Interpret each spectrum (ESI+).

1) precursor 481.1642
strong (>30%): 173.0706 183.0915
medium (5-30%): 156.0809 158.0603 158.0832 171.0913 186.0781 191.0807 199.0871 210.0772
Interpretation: Tentative formulas, best first: C18H29N2O13+, score 0.19. Small ions: 171.0913 C11H11N2+, 156.0809 C11H10N+. Eluted at 272 s.

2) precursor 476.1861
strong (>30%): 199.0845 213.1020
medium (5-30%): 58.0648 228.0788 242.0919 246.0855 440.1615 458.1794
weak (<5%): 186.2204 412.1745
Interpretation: Tentative formulas, best first: C20H34N3O6S2+, score 0.15. Small ions: 58.0648 C3H8N+. Eluted at 272 s.

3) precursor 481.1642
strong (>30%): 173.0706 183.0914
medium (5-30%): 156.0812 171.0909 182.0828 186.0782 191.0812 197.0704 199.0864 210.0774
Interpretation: Tentative formulas, best first: C18H29N2O13+, score 0.16. Small ions: 171.0909 C11H11N2+, 156.0812 C11H10N+. Eluted at 273 s.

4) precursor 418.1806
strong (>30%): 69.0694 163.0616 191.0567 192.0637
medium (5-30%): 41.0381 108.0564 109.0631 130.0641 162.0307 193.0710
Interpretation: Tentative formulas, best first: C17H28N3O9+, score 0.13. Small ions: 69.0694 C5H9+, 41.0381 C3H5+. Eluted at 274 s.

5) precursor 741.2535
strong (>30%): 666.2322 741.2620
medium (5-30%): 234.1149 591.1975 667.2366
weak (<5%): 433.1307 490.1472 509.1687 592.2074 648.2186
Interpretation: Tentative formulas, best first: C29H45N2O20+, score 0.18. Eluted at 275 s.

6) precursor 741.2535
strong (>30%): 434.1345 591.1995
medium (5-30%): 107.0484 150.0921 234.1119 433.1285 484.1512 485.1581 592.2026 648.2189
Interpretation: Tentative formulas, best first: C29H45N2O20+, score 0.19. Small ions: 150.0921 C9H12NO+. Eluted at 275 s.

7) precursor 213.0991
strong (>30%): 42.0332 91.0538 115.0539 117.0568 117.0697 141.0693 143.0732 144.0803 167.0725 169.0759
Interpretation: Small ions: 144.0803 C10H10N+, 117.0697 C9H9+, 115.0539 C9H7+, 91.0538 C7H7+, 42.0332 C2H4N+. Often a marker: 91.0538 (benzyl or tropylium); isomers are possible. Eluted at 276 s.

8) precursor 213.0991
strong (>30%): 168.0812 [C12H10N+ (CH3NO lost)] 185.1080 [C12H13N2+ (CO lost)]
medium (5-30%): 42.0335 [C2H4N+] 144.0809 [C10H10N+ (C3H3NO lost)]
weak (<5%): 158.0964 167.0723 169.0766 170.0844 183.0923 213.1020 [C13H13N2O+ (precursor)]
Interpretation: C13H13N2O+; most likely C13H12N2O as [M+H]+. No structure assigned. Eluted at 278 s.

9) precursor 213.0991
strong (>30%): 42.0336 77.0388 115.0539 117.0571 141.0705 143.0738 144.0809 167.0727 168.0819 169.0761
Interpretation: Small ions: 144.0809 C10H10N+, 115.0539 C9H7+, 77.0388 C6H5+, 42.0336 C2H4N+. Eluted at 278 s.

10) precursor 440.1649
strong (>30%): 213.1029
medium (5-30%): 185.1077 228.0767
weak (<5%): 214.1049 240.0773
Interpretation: Tentative formulas, best first: C19H26N3O9+, score 0.26. Eluted at 278 s.

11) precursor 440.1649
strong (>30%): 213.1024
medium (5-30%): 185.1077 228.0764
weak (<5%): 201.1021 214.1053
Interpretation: Tentative formulas, best first: C19H26N3O9+, score 0.26. Eluted at 280 s.

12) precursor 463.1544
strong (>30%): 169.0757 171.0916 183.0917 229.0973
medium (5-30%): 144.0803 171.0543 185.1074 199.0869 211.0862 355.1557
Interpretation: Tentative formulas, best first: C18H27N2O12+, score 0.41. Small ions: 144.0803 C10H10N+. Eluted at 282 s.

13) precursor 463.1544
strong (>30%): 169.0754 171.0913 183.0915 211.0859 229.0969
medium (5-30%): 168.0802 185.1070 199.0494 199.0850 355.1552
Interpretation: Tentative formulas, best first: C18H27N2O12+, score 0.39. Small ions: 171.0913 C11H11N2+. Eluted at 284 s.

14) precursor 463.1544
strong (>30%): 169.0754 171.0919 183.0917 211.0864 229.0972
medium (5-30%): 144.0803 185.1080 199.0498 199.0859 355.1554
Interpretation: Tentative formulas, best first: C18H27N2O12+, score 0.40. Small ions: 144.0803 C10H10N+. Eluted at 286 s.

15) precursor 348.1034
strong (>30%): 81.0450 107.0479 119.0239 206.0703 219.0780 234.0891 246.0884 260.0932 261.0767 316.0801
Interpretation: Small ions: 81.0450 C4H5N2+. Eluted at 286 s.

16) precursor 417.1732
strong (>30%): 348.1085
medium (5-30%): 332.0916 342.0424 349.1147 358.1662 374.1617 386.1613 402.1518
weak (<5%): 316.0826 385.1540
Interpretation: Tentative formulas, best first: C20H25N4O6+, score 0.09. Eluted at 287 s.

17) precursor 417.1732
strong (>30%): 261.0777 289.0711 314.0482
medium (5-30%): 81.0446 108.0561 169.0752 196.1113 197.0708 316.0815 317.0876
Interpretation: Small ions: 81.0446 C4H5N2+. Eluted at 287 s.

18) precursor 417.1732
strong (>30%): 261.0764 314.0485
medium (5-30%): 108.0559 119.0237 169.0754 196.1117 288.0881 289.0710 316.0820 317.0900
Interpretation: No confident match or formula. Eluted at 289 s.

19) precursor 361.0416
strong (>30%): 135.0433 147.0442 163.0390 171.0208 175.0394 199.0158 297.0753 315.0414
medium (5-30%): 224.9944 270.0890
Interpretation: Probably not a sample metabolite as such: calcium adduct ion, CaC16H17O5S+. Eluted at 289 s.

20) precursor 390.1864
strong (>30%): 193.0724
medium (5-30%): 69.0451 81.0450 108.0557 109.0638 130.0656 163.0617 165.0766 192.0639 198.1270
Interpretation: Small ions: 130.0656 C9H8N+, 81.0450 C4H5N2+, 69.0451 C3H5N2+. Eluted at 291 s.

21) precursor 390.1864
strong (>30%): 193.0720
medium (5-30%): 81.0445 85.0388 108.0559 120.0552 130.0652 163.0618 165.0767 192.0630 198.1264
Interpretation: Small ions: 130.0652 C9H8N+, 85.0388 C3H5N2O+, 81.0445 C4H5N2+. Eluted at 292 s.

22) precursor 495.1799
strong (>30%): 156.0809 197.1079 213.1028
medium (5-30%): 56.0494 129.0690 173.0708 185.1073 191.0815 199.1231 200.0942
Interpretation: Tentative formulas, best first: C19H31N2O13+, score 0.14. Small ions: 156.0809 C11H10N+, 129.0690 C10H9+, 56.0494 C3H6N+. Eluted at 294 s.

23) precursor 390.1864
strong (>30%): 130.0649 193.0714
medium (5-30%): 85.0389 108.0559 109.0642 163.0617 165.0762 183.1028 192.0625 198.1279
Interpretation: Small ions: 130.0649 C9H8N+, 85.0389 C3H5N2O+. Often a marker: 130.0649 (indole methylene); isomers are possible. Eluted at 294 s.

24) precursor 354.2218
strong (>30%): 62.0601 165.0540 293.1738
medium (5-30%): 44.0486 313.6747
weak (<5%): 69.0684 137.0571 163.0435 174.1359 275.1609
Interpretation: Small ions: 62.0601 C2H8NO+, 44.0486 C2H6N+. Eluted at 294 s.

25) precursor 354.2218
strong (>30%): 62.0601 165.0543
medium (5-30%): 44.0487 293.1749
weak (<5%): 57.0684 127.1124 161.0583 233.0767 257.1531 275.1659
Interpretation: Small ions: 62.0601 C2H8NO+, 44.0487 C2H6N+. Eluted at 294 s.

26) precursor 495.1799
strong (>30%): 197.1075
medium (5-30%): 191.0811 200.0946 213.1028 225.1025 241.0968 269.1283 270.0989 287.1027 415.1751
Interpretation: Tentative formulas, best first: C24H32KN4O3S+, score 0.61. If right, neutral C24H32N4O3S, [M+K]+. Under C24H32KN4O3S+: fragment formulas: 415.1751 C24H28KN2O2+, 270.0989 C13H17KN3O+, 241.0968 C14H13N2O2+, 191.0811 C10H11N2O2+. Eluted at 295 s.

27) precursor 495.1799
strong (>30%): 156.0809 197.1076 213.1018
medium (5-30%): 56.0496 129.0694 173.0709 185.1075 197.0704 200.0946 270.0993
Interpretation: Tentative formulas, best first: C19H31N2O13+, score 0.14. Small ions: 156.0809 C11H10N+, 129.0694 C10H9+, 56.0496 C3H6N+. Eluted at 295 s.

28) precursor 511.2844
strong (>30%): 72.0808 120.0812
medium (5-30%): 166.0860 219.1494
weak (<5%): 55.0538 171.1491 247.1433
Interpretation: Tentative formulas, best first: C22H43N2O11+, score 0.22. Small ions: 120.0812 C8H10N+, 72.0808 C4H10N+. Often a marker: 120.0812 (phenylalanine immonium); isomers are possible. Eluted at 297 s.

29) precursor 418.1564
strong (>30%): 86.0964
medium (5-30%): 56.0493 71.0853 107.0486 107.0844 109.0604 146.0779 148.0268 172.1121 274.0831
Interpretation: Small ions: 172.1121 C12H14N+, 86.0964 C5H12N+, 71.0853 C5H11+, 56.0493 C3H6N+. Often a marker: 86.0964 (leucine or isoleucine immonium); isomers are possible. Eluted at 297 s.

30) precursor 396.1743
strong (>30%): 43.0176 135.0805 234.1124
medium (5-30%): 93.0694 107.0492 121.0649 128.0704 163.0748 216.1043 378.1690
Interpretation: Small ions: 93.0694 C7H9+, 43.0176 C2H3O+. Eluted at 298 s.

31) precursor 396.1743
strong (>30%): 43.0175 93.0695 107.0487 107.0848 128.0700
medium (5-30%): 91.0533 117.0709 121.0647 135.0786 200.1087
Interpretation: Tentative formulas, best first: C18H26N3O7+, score 0.08. Small ions: 107.0848 C8H11+, 93.0695 C7H9+, 43.0175 C2H3O+. Eluted at 298 s.

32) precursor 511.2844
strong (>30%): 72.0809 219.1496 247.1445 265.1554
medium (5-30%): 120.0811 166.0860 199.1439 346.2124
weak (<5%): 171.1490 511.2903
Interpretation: Tentative formulas, best first: C22H43N2O11+, score 0.18. Small ions: 120.0811 C8H10N+, 72.0809 C4H10N+. Often a marker: 120.0811 (phenylalanine immonium); isomers are possible. Eluted at 298 s.

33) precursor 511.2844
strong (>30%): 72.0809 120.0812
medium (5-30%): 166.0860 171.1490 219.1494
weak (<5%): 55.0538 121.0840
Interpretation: Tentative formulas, best first: C22H43N2O11+, score 0.23. Small ions: 120.0812 C8H10N+, 72.0809 C4H10N+. Often a marker: 120.0812 (phenylalanine immonium); isomers are possible. Eluted at 299 s.

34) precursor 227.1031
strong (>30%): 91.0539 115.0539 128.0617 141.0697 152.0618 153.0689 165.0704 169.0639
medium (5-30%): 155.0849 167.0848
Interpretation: Small ions: 155.0849 C12H11+, 115.0539 C9H7+, 91.0539 C7H7+. Often a marker: 91.0539 (benzyl or tropylium); isomers are possible. Eluted at 300 s.

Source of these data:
Organism: Penicillium atrosanguineum
Acquired on: 6545 Q-TOF LC/MS
Preparation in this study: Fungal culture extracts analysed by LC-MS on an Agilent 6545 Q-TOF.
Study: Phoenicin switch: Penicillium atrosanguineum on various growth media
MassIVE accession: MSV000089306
